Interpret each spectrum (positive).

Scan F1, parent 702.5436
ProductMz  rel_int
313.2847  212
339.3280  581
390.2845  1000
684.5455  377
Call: Tentative composition C39H77NO7P+. This scan alone may not settle the call. Observed at 1309 s.

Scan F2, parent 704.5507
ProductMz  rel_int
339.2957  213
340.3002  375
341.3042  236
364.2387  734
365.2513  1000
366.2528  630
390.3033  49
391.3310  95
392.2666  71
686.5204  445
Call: Tentative composition C39H77NO7P+. What was isolated is the M+2 isotope of that ion. Observed at 1313 s.

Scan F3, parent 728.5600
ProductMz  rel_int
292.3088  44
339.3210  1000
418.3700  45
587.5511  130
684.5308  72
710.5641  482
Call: Tentative composition C41H79NO7P+. Much of the strong signal is not assigned to this ion. Observed at 1314 s.

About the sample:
Species: Homo sapiens
Acquired on: LTQ Orbitrap Velos
Treatment: viral protein NSP2 plasmid
Time: 48 h
Strain: HEK293T
Material: cells
Dataset: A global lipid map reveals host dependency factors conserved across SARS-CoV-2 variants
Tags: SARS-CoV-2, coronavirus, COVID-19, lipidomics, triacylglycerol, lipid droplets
